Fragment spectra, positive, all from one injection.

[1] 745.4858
m/z 107.086 19, 123.081 13, 125.096 25, 149.096 18, 150.100 11, 237.110 162 [C11H18NaO4+], 383.255 17, 499.300 16, 553.383 11, 585.412 85 [C34H58NaO6+], 629.402 61 [C35H58NaO8+], 660.448 14, 669.471 37, 701.460 64 [C39H66NaO9+ (loss of C2H4O)], 713.460 999 [C40H66NaO9+ (loss of CH4O)], 727.460 12.
ID: C41H70NaO10+; most likely C41H70O10 as [M+Na]+. No structure assigned. Estimated probability 0.77. RT = 15.2 min.
Possible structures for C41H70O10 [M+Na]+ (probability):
COC1CC(CC2CCC(C)C(C(C)C(=O)O)O2)OC2(OC(C)(C3CCC(C)(C4OC(C5OC(C)(OC)C(C)CC5C)CC4C)O3)CC2C)C1C (in silico): 9%
Nigericin, (28S)-, COC1CC(CC2CCC(C)C(C(C)C(C)=O)O2)OC2(OC(C)(C3CCC(C)(C4OC(C5OC(O)(CO)C(C)CC5C)CC4C)O3)CC2C)C1C: 7%
Grisorixin methyl ester, COC(=O)C(C)C1OC(CC2CC(OC)C(C)C3(O2)OC(C)(C2CCC(C)(C4OC(C5OC(C)(O)C(C)CC5C)CC4C)O2)CC3C)CCC1C: 5%
COC1CC(CC(O)CCC(C)C=C(C)C(=O)O)OC2(OC(C)(C3CCC(C)(C4OC(C5OC(C)(OC)C(C)CC5C)CC4C)O3)CC2C)C1C (in silico): 3%
other: 76%

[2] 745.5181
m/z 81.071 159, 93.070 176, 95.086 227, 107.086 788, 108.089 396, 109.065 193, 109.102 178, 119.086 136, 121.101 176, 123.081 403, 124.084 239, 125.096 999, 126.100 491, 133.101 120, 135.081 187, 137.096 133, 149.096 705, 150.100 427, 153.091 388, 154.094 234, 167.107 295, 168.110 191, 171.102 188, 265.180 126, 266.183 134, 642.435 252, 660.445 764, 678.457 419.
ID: Low-mass fragments fit 171.102 C9H15O3+, 167.107 C10H15O2+, 149.096 C10H13O+, 137.096 C9H13O+, 135.081 C9H11O+, 133.101 C10H13+, 125.096 C8H13O+, 123.081 C8H11O+, 121.101 C9H13+, 119.086 C9H11+, 109.102 C8H13+, 109.065 C7H9O+, 107.086 C8H11+, 95.086 C7H11+, 93.070 C7H9+. No confident formula. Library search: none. RT = 15.4 min

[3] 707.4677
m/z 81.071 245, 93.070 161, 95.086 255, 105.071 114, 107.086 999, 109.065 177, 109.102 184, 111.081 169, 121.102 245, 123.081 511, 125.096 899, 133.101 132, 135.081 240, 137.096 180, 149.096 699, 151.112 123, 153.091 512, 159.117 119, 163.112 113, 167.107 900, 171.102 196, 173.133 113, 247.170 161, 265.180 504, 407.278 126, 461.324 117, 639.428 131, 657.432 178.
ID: Low-mass fragments fit 173.133 C13H17+, 171.102 C9H15O3+, 163.112 C11H15O+, 159.117 C12H15+, 151.112 C10H15O+, 149.096 C10H13O+, 137.096 C9H13O+, 135.081 C9H11O+, 133.101 C10H13+, 125.096 C8H13O+, 123.081 C8H11O+, 121.102 C9H13+, 111.081 C7H11O+, 109.102 C8H13+, 109.065 C7H9O+, 107.086 C8H11+, 95.086 C7H11+, 93.070 C7H9+, 81.071 C6H9+. Formula candidates: C47H63O5+ (score 0.41, explains 100%). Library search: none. RT = 15.4 min

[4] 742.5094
m/z 81.070 140 [C6H9+], 93.070 172 [C7H9+], 95.086 216 [C7H11+], 107.086 794 [C8H11+], 109.065 198 [C7H9O+], 109.102 197 [C8H13+], 119.086 116 [C9H11+], 121.101 177 [C9H13+], 123.081 446 [C8H11O+], 125.096 999 [C8H13O+], 133.101 142 [C10H13+], 135.080 216 [C9H11O+], 137.096 141 [C9H13O+], 149.096 719 [C10H13O+], 153.091 491 [C9H13O2+], 167.107 360 [C10H15O2+], 171.102 240 [C9H15O3+], 207.138 131 [C13H19O2+], 247.169 176 [C16H23O2+], 265.179 236 [C16H25O3+], 331.226 110, 349.237 116 [C21H33O4+], 449.290 161 [C26H41O6+], 461.326 240 [C28H45O5+], 639.425 212 [C39H59O7+], 657.436 594 [C39H61O8+ (loss of CH11NO3)], 675.446 251 [C39H63O9+ (loss of CH9NO2)], 742.510 289 [C40H72NO11+ precursor].
ID: [M+NH4]+ of C40H68O11; best candidate, uncertain: Nigericin, COC1CC(CC2CCC(C)C(C(C)C(=O)O)O2)OC2(OC(C)(C3CCC(C)(C4OC(C5OC(O)(CO)C(C)CC5C)CC4C)O3)CC2C)C1C. Estimated probability 0.53. RT = 15.4 min.
Possible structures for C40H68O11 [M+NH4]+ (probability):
Nigericin, COC1CC(CC2CCC(C)C(C(C)C(=O)O)O2)OC2(OC(C)(C3CCC(C)(C4OC(C5OC(O)(CO)C(C)CC5C)CC4C)O3)CC2C)C1C: 53%
Abierixin, COC1CC(CC(O)CCC(C)C=C(C)C(=O)O)OC2(OC(C)(C3CCC(C)(C4OC(C5OC(O)(CO)C(C)CC5C)CC4C)O3)CC2C)C1C: 12%
CC1CC(C)C(O)(CO)OC1C1CC(C)C(C2(C)CCC(C3(C)CC(C)C4(OC(CC5CCC(C)C(C(C)C(=O)O)O5)CC(CO)C4C)O3)O2)O1: 4%
other: 31%

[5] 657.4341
m/z 79.055 106 [C6H7+], 81.070 156 [C6H9+], 93.070 215 [C7H9+], 95.086 171 [C7H11+], 97.065 103 [C6H9O+], 105.070 131 [C8H9+], 107.086 880 [C8H11+], 109.065 202 [C7H9O+], 109.101 279 [C8H13+], 119.086 124 [C9H11+], 121.101 236 [C9H13+], 123.081 540 [C8H11O+], 125.096 731 [C8H13O+], 133.101 138 [C10H13+], 135.081 256 [C9H11O+], 135.117 112 [C10H15+], 137.096 128 [C9H13O+], 149.096 999 [C10H13O+], 153.091 446 [C9H13O2+], 159.117 139 [C12H15+], 161.132 104 [C12H17+], 163.112 97 [C11H15O+], 167.107 308 [C10H15O2+], 171.102 168 [C9H15O3+], 247.169 104 [C16H23O2+], 265.180 161 [C16H25O3+], 639.423 151, 657.435 211 [C39H61O8+ precursor].
ID: [M+H]+ of C39H60O8; a weak lead is C=CC=CCCC1OC2CCC3(C)OC4C(O)CC5(C)OC(CCC=C(C)C(C)=CC=O)C(C)CC5OC4CC3OC2CCC1(C)O or something close to it. Estimated probability 0.50. RT = 15.4 min.
Possible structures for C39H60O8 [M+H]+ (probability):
C=CC=CCCC1OC2CCC3(C)OC4C(O)CC5(C)OC(CCC=C(C)C(C)=CC=O)C(C)CC5OC4CC3OC2CCC1(C)O: 15%
C=CC=CCCC1CC(C)(O)CC2OC3CC4OC5CC(C)C(CCC=C(C)C(C)=CC=O)OC5(C)CC(O)C4OC3(C)CCC2O1: 10%
other: 75%

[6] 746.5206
m/z 93.070 240 [C7H9+], 95.086 238 [C7H11+], 107.086 922 [C8H11+], 108.089 570, 109.065 212 [C7H9O+], 109.102 285 [C8H13+], 121.101 216 [C9H13+], 123.081 355 [C8H11O+], 124.084 276, 125.096 999 [C8H13O+], 126.100 581, 127.103 228, 135.081 279 [C9H11O+], 149.096 706 [C10H13O+], 150.099 425, 151.102 200, 153.091 403 [C9H13O2+], 154.095 298, 167.108 361 [C10H15O2+], 168.111 220, 171.102 238 [C9H15O3+], 237.110 410, 463.331 187 [C27H45NO5+•], 659.434 218, 661.447 810 [C42H61O6+ (loss of CH11NO3)], 679.460 377 [C42H63O7+ (loss of CH9NO2)], 703.467 198 [C40H65NO9+•], 729.448 293.
ID: Tentative composition C43H72NO9+. Estimated probability 0.51. RT = 15.4 min

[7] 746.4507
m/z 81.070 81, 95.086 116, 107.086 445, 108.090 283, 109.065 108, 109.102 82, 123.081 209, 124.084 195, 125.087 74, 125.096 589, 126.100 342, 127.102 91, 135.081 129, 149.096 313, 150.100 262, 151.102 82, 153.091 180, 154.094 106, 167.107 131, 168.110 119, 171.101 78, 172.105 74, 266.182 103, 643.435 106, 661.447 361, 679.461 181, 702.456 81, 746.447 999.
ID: Low-mass fragments fit 167.107 C10H15O2+, 149.096 C10H13O+, 135.081 C9H11O+, 125.096 C8H13O+, 123.081 C8H11O+, 109.102 C8H13+, 109.065 C7H9O+, 107.086 C8H11+, 95.086 C7H11+, 81.070 C6H9+. No confident formula. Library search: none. RT = 15.5 min

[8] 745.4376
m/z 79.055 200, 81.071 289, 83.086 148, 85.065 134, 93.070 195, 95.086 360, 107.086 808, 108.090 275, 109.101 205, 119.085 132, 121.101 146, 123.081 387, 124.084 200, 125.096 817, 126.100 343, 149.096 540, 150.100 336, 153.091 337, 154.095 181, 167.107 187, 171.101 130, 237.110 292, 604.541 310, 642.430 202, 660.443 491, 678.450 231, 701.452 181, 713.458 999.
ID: Low-mass fragments fit 149.096 C10H13O+, 125.096 C8H13O+, 123.081 C8H11O+, 121.101 C9H13+, 119.085 C9H11+, 109.101 C8H13+, 107.086 C8H11+, 95.086 C7H11+, 93.070 C7H9+, 85.065 C5H9O+, 83.086 C6H11+, 79.055 C6H7+. No confident formula. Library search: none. RT = 15.5 min

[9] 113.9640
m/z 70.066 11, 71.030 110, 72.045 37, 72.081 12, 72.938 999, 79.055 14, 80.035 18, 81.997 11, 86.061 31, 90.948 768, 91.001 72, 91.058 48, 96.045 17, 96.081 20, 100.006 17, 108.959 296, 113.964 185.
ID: Reads as iron adduct ion (FeC2H4NO+). Estimated probability 0.97. RT = 15.6 min

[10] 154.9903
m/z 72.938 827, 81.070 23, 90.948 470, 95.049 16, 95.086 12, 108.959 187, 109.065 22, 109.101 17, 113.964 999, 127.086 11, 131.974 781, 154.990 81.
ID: Likely inorganic or metal-containing ion. Estimated probability 0.80. RT = 15.6 min

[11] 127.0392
m/z 71.050 29 [C4H7O+ (loss of C2O2)], 79.055 9, 81.034 117 [C5H5O+ (loss of CH2O2)], 81.070 24, 83.013 6, 84.045 18, 84.960 35, 85.029 7, 85.048 15, 85.052 7, 85.065 7, 85.946 8, 85.964 17, 99.045 25 [C5H7O2+ (loss of CO)], 102.971 13, 103.956 8, 103.974 5, 109.029 246 [C6H5O2+ (loss of H2O)], 109.065 15, 110.024 28, 116.972 9, 118.943 8, 120.981 9, 121.967 7, 127.039 999 [C6H7O3+ precursor].
ID: Ion formula C6H7O3+; adduct and structure open. Likely class: Phenols. A better scan would help confirm this. Estimated probability 0.98. RT = 15.6 min

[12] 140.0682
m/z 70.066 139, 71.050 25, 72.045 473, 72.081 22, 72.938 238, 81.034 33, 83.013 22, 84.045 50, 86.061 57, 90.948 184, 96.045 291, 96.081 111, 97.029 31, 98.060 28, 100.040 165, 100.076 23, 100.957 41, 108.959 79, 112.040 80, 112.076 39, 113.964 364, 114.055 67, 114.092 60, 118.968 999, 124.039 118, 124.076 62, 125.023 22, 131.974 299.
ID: Low-mass fragments fit 96.045 C5H6NO+, 86.061 C4H8NO+, 84.045 C4H6NO+. No confident formula. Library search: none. RT = 15.6 min

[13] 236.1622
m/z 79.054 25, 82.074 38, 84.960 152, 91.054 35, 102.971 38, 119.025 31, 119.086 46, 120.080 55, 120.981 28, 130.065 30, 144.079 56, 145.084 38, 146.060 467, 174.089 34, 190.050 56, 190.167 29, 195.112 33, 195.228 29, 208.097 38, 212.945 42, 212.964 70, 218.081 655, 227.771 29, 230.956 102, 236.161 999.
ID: No confident formula. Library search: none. RT = 15.6 min

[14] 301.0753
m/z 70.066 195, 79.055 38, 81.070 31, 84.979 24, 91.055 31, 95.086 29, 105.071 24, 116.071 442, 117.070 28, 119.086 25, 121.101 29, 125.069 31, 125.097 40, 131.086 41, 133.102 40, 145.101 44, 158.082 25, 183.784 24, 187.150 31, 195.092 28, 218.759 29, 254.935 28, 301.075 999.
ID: Low-mass fragments fit 145.101 C11H13+, 133.102 C10H13+, 131.086 C10H11+, 121.101 C9H13+, 119.086 C9H11+, 117.070 C9H9+, 105.071 C8H9+, 91.055 C7H7+, 81.070 C6H9+, 79.055 C6H7+. No confident formula. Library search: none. RT = 15.7 min

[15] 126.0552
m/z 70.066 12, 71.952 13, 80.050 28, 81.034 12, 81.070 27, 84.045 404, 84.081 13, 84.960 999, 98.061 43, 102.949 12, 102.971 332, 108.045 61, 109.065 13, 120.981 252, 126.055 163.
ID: C6H8NO2+; most likely C6H7NO2 as [M+H]+. No structure assigned. Much of the strong signal is not assigned to this ion. RT = 15.7 min

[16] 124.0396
m/z 72.010 24, 78.035 16 [C5H4N+ (loss of CH2O2)], 79.018 13 [C5H3O+ (loss of CH3NO)], 79.055 23, 80.016 23, 80.050 58 [C5H6N+ (loss of CO2)], 81.015 148, 81.054 7, 81.070 16, 82.029 30 [C4H4NO+ (loss of C2H2O)], 82.066 13, 82.074 9, 82.929 6, 83.061 29, 89.022 8, 90.020 75, 95.050 5, 96.045 305 [C5H6NO+ (loss of CO)], 96.081 45, 96.089 8, 97.008 10, 101.026 15, 106.066 13, 107.061 24, 112.040 29, 119.036 5, 122.020 7, 124.040 999 [C6H6NO2+ precursor].
ID: C6H6NO2+; most likely C6H5NO2 as [M+H]+. No structure assigned. Likely class: Pyridines and derivatives. Estimated probability 0.80. RT = 15.7 min.
Possible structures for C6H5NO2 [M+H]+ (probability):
nicotinic acid, O=C(O)c1cccnc1: 18%
Isonicotinic acid, O=C(O)c1ccncc1: 6%
other: 76%

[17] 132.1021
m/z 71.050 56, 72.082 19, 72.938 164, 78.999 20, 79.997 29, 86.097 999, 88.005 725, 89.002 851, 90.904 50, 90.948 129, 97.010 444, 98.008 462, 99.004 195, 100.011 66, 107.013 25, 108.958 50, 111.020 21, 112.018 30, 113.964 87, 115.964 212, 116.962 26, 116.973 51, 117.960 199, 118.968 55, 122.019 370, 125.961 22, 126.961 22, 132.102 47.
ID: [M+H]+ of C6H13NO2; a weak lead is Leucine, CC(C)CC(N)C(=O)O or something close to it. Much of the strong signal is not assigned to this ion. RT = 15.7 min

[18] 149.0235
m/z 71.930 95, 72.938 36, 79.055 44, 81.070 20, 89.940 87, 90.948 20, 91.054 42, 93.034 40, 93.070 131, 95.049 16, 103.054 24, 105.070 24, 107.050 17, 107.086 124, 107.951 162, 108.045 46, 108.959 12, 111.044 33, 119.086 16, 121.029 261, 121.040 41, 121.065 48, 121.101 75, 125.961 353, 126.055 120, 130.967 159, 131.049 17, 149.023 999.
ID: Likely inorganic or metal-containing ion. Estimated probability 0.80. RT = 15.7 min

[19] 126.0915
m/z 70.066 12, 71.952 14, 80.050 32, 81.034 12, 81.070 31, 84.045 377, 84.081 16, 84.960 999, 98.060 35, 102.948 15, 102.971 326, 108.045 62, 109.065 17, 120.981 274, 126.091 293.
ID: Tentative composition C7H12NO+. This spectrum alone may not be enough to confirm it. Much of the strong signal is not assigned to this ion. RT = 15.8 min

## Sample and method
Mass spectrometer: Q Exactive
Run details: run type: medium control; extract: ethyl acetate; medium: modified MYM agar
Dataset: Streptomyces scabiei 87.22 MYMm/YMSm/OBA positive and negative ionization mode
Tags: plant pathogen Streptomyces scabiei
Accession: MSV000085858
